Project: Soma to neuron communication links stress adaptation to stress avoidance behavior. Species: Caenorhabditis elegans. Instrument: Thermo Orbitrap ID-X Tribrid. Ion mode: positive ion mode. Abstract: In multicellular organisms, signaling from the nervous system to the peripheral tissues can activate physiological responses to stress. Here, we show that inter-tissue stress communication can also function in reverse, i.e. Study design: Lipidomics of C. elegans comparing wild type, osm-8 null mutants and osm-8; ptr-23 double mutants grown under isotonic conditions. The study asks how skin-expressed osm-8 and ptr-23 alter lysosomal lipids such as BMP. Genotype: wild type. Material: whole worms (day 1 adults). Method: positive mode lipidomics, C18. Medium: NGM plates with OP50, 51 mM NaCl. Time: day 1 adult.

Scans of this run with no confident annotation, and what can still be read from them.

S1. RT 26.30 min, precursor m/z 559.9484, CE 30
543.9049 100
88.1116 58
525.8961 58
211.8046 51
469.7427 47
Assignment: Reads as inorganic or metal-containing ion. (p = 0.65) The spectrum may be mixed.

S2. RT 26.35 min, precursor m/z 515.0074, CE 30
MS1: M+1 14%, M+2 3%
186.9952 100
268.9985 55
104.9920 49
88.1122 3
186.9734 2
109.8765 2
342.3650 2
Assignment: Formula candidates: C10H21NaO18PS+, score 0.10.

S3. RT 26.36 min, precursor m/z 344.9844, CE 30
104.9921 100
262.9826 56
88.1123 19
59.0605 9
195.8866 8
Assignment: Fragments with one fitting formula: 88.1123 C5H14N+, 59.0605 C2H7N2+. The spectrum may be mixed.

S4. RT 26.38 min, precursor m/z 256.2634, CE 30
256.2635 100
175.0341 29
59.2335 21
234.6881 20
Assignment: Best ion formula, uncertain: C16H34NO+. May be an in-source fragment. The spectrum may be mixed.

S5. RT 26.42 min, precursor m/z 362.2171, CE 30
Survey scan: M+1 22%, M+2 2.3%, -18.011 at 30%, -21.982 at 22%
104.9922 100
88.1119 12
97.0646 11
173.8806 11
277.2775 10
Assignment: Fragments with one fitting formula: 97.0646 C6H9O+, 88.1119 C5H14N+.

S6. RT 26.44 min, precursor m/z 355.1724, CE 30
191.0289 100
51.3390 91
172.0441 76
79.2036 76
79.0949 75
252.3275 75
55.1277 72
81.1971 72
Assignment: Ion formula C16H28NaO7+; adduct and structure open. Another ion of the same compound would help confirm this. Much of the strong signal is not assigned to this ion. The spectrum may be mixed.

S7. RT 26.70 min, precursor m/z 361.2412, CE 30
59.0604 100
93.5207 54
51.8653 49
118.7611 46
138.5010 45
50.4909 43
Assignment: Best ion formula, uncertain: C18H34NO6+. The selected precursor is its M+1 isotope peak. The spectrum may be mixed.

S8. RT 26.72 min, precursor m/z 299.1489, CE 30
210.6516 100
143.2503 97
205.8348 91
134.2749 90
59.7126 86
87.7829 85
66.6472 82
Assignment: Best ion formula, uncertain: C15H23O6+. Another ion of the same compound would help confirm this. Much of the strong signal is not assigned to this ion. The spectrum may be mixed.
